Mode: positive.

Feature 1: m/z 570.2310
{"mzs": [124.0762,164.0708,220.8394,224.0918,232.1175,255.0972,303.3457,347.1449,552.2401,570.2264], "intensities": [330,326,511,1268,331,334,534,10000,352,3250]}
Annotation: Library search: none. No formula scored well. Retention time: 5.9 min.

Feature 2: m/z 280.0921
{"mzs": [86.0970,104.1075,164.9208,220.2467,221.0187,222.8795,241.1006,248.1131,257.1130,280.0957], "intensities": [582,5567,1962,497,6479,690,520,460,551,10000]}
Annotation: Tentatively Glycero-3-phosphocholine, C[N+](C)(C)CCOP(=O)([O-])OCC(O)CO (C8H20NO6P, [M+Na]+). Class: Glycerophospholipids. Confidence 0.62. Retention time: 0.8 min.
Ranked candidates for C8H20NO6P [M+Na]+: 0.62 Glycero-3-phosphocholine, C[N+](C)(C)CCOP(=O)([O-])OCC(O)CO; 0.12 beta-glycerylphosphocholine, C[N+](C)(C)CCOP(=O)([O-])OC(CO)CO; 0.26 something else
Peak assignments: 86.0970 C5H12N+; 104.1075 C5H14NO+; 221.0187 C5H11NaO6P+; 280.0957 C8H20NNaO6P+ (precursor)

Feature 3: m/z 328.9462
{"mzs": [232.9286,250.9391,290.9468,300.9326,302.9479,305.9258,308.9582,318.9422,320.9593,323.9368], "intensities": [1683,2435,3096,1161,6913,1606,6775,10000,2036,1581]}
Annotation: Reads as inorganic or metal-containing ion. Confidence 0.65. Retention time: 0.7 min.

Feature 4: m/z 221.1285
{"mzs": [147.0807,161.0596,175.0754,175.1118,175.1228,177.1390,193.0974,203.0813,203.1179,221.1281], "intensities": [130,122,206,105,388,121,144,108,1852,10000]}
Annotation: Likely formula C12H16N2O2 ([M+H]+, ion C12H17N2O2+). Confidence 0.75. Retention time: 3.3 min.
Ranked candidates for C12H16N2O2 [M+H]+: 0.06 Collacyclumine C, CC1=C2NC(C)(C)C(=O)C2=NC(C)(C)C1=O; 0.04 4-(5,6,7,8-tetrahydro-1,8-naphthyridin-2-yl)butanoic acid, O=C(O)CCCc1ccc2c(n1)NCCC2; 0.90 something else
Peak assignments: 147.0807 C10H11O+; 161.0596 C10H9O2+; 175.0754 C11H11O2+; 175.1228 C11H15N2+; 177.1390 C11H17N2+; 193.0974 C10H13N2O2+; 203.1179 C12H15N2O+; 221.1281 C12H17N2O2+ (precursor)

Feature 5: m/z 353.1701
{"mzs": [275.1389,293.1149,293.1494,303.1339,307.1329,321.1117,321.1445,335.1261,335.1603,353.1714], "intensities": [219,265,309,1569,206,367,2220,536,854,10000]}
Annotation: Ion formula probably C17H25N2O6+. This ion alone may not settle the call. Confidence 0.80. Retention time: 5.7 min.
Peak assignments: 275.1389 C15H19N2O3+; 293.1494 C15H21N2O4+; 303.1339 C16H19N2O4+; 321.1445 C16H21N2O5+; 335.1603 C17H23N2O5+; 353.1714 C17H25N2O6+ (precursor)

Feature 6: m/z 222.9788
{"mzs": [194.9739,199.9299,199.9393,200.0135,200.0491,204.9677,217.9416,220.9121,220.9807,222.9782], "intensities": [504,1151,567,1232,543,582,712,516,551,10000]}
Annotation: Reads as inorganic or metal-containing ion. Confidence 0.65. Retention time: 0.7 min.

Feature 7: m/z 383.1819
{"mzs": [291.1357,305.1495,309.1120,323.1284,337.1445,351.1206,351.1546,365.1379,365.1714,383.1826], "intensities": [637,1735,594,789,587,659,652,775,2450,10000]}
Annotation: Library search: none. No formula scored well. Mass differences fit H2O to 365.1714. Retention time: 6.2 min.

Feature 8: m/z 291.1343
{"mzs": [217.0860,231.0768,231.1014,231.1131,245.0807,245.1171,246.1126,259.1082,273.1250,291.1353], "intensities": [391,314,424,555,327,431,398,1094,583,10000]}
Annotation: Likely formula C15H18N2O4 ([M+H]+, ion C15H19N2O4+). Confidence 0.77. Retention time: 5.9 min.
Peak assignments: 217.0860 C13H13O3+; 231.0768 C12H11N2O3+; 231.1014 C14H15O3+; 231.1131 C13H15N2O2+; 245.0807 C14H13O4+; 246.1126 C14H16NO3+; 259.1082 C14H15N2O3+; 291.1353 C15H19N2O4+ (precursor)

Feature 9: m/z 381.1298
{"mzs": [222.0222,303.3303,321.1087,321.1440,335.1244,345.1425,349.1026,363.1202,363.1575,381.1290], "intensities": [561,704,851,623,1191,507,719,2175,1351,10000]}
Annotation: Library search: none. No formula scored well. Mass differences fit H2O to 363.1202, CH2O2 to 335.1244, C2H4O2 to 321.1087. Retention time: 3.8 min.

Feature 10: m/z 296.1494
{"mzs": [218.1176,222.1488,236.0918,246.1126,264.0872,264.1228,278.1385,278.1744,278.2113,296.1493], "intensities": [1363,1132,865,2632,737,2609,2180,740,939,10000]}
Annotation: Likely formula C15H21NO5 ([M+H]+, ion C15H22NO5+). Confidence 0.86. Retention time: 6.1 min.
Peak assignments: 218.1176 C13H16NO2+; 222.1488 C13H20NO2+; 236.0918 C12H14NO4+; 246.1126 C14H16NO3+; 264.1228 C14H18NO4+; 278.1385 C15H20NO4+; 296.1493 C15H22NO5+ (precursor)

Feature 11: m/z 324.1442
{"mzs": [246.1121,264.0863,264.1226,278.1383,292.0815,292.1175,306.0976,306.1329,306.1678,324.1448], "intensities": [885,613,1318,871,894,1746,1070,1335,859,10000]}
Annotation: Likely formula C16H21NO6 ([M+H]+, ion C16H22NO6+). Retention time: 6.1 min.

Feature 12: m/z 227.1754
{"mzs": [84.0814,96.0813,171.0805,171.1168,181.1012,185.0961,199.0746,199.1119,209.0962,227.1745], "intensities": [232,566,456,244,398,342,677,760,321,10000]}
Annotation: Ion formula probably C12H23N2O2+. Retention time: 5.5 min.

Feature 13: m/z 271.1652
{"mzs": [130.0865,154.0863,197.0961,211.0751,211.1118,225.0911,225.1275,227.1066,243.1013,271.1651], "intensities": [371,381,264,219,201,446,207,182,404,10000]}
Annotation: Ion formula probably C13H23N2O4+. The call may need more than this one scan. Retention time: 5.1 min.

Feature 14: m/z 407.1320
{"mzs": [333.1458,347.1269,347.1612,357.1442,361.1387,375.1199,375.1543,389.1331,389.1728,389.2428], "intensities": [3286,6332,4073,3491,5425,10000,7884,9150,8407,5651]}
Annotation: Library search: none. No formula scored well. Retention time: 5.9 min.

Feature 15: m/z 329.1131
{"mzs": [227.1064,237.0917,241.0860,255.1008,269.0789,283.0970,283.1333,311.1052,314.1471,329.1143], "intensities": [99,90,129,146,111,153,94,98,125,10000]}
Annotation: Ion formula probably C17H17N2O5+. Retention time: 4.7 min.

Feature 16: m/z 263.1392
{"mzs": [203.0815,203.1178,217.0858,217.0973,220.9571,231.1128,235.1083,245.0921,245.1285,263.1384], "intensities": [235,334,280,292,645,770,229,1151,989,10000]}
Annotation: The ion is C14H19N2O3+. Confidence 0.99. Retention time: 3.7 min.
Peak assignments: 203.0815 C11H11N2O2+; 203.1178 C12H15N2O+; 217.0858 C13H13O3+; 217.0973 C12H13N2O2+; 231.1128 C13H15N2O2+; 235.1083 C12H15N2O3+; 245.1285 C14H17N2O2+; 263.1384 C14H19N2O3+ (precursor)

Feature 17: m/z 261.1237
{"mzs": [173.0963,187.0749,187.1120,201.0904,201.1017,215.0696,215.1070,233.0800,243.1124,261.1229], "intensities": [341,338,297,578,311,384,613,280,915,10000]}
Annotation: The ion is C14H17N2O3+. Retention time: 5.3 min.

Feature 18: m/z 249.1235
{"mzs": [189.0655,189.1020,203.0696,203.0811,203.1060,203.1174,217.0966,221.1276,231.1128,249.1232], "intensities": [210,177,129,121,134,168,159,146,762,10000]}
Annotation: Likely formula C13H16N2O3 ([M+H]+, ion C13H17N2O3+). Confidence 0.72. Retention time: 3.7 min.
Peak assignments: 189.0655 C10H9N2O2+; 189.1020 C11H13N2O+; 203.0811 C11H11N2O2+; 231.1128 C13H15N2O2+; 249.1232 C13H17N2O3+ (precursor)

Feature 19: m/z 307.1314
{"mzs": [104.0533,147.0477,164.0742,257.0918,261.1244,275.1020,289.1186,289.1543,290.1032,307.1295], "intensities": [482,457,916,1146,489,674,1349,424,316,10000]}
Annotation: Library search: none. No formula scored well. Mass differences fit C8H13NO5 to 104.0533. Retention time: 5.0 min.

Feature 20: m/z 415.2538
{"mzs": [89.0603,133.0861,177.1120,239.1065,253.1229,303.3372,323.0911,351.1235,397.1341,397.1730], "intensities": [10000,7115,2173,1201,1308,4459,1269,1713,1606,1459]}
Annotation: Tentatively Nonaethylene glycol, OCCOCCOCCOCCOCCOCCOCCOCCOCCO (C18H38O10, [M+H]+). Confidence 0.54. Retention time: 5.6 min.
Ranked candidates for C18H38O10 [M+H]+: 0.54 Nonaethylene glycol, OCCOCCOCCOCCOCCOCCOCCOCCOCCO; 0.46 something else
Peak assignments: 89.0603 C4H9O2+; 133.0861 C6H13O3+; 177.1120 C8H17O4+

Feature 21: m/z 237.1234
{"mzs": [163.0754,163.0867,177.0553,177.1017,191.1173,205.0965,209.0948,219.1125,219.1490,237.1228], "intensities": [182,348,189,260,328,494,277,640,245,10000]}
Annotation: The ion is C12H17N2O3+. This scan alone may not settle the call. Retention time: 4.9 min.

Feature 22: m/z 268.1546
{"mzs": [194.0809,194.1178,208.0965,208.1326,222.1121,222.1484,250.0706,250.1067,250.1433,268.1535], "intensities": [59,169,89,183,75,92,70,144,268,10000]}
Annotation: Ion formula probably C14H22NO4+. Retention time: 1.5 min.

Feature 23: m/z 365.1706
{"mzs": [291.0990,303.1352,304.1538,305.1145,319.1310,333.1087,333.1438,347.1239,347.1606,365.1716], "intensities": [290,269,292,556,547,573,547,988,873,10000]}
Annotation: Ion formula probably C18H25N2O6+. This ion alone may not settle the call. Confidence 0.84. Retention time: 5.1 min.
Peak assignments: 291.0990 C14H15N2O5+; 303.1352 C16H19N2O4+; 305.1145 C15H17N2O5+; 347.1606 C18H23N2O5+; 365.1716 C18H25N2O6+ (precursor)

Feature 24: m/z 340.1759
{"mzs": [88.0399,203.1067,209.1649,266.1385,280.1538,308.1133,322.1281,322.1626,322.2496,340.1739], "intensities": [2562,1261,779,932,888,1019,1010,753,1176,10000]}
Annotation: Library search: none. No formula scored well. Small ions: 88.0399 C3H6NO2+. Retention time: 5.8 min.

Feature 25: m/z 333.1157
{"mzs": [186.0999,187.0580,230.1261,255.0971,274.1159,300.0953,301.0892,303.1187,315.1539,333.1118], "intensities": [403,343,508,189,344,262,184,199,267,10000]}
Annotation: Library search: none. No formula scored well. Mass differences fit CH4O to 301.0892, C6H10O4 to 187.0580. Retention time: 0.9 min.

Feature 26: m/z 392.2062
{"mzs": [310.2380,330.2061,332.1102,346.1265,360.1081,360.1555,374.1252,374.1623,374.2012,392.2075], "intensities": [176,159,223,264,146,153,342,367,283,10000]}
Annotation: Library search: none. No formula scored well. Retention time: 5.6 min.

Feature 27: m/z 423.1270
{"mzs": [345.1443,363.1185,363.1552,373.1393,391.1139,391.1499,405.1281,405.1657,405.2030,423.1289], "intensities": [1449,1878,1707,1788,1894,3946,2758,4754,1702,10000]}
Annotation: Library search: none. No formula scored well. Retention time: 5.9 min.

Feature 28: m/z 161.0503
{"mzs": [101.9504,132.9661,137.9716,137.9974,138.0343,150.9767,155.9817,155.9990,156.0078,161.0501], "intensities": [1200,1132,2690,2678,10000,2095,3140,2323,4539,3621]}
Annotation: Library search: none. No formula scored well. Retention time: 0.7 min.

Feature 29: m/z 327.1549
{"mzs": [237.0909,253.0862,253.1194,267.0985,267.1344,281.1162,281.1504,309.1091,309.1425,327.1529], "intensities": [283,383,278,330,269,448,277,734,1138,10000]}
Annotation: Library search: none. No formula scored well. Mass differences fit CH2O2 to 281.1504, C2H4O2 to 267.1344. Retention time: 2.6 min.

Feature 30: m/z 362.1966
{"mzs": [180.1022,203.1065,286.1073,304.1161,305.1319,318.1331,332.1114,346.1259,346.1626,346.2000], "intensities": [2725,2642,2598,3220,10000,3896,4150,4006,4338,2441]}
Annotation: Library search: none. No formula scored well. Retention time: 5.9 min.

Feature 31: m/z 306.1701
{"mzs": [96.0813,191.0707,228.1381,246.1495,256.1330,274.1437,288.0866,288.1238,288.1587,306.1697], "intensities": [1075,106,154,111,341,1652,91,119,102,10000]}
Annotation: Likely formula C17H23NO4 ([M+H]+, ion C17H24NO4+). Confidence 0.79. Retention time: 2.8 min.
Ranked candidates for C17H23NO4 [M+H]+: 0.19 COC1CC=C2CCN3CCCC4(O)COC(=O)C=C4C23C1; 0.81 something else
Peak assignments: 96.0813 C6H10N+; 191.0707 C11H11O3+; 228.1381 C15H18NO+; 246.1495 C15H20NO2+; 256.1330 C16H18NO2+; 274.1437 C16H20NO3+; 306.1697 C17H24NO4+ (precursor)

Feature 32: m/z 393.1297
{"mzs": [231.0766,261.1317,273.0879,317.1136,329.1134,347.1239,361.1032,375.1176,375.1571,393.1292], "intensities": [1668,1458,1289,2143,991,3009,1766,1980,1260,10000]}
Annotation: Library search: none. No formula scored well. Mass differences fit CH4O to 361.1032, CH2O2 to 347.1239, CH2O2 + H2O to 329.1134, C6H10O5 to 231.0766. Retention time: 3.9 min.

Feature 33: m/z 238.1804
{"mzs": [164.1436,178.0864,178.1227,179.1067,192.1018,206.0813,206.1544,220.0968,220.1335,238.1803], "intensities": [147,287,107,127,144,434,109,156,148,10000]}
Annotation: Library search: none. No formula scored well. Mass differences fit CH4O to 206.1544, C3H9N to 179.1067. Small ions: 164.1436 C11H18N+. Retention time: 5.3 min.

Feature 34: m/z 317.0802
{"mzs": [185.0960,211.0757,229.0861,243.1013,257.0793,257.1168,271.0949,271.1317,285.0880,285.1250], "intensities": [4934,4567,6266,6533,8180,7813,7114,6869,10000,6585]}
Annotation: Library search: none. No formula scored well. Retention time: 6.2 min.

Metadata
Listed for the study as a whole: Synechococcus, environmental samples
MS platform: Orbitrap QExactive HF
Preparation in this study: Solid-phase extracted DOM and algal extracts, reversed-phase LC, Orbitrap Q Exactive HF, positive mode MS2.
Material: mixture of algal extract and marine DOM
Dataset: DOM Interlab-LCMS 2021 - lab15
Accession: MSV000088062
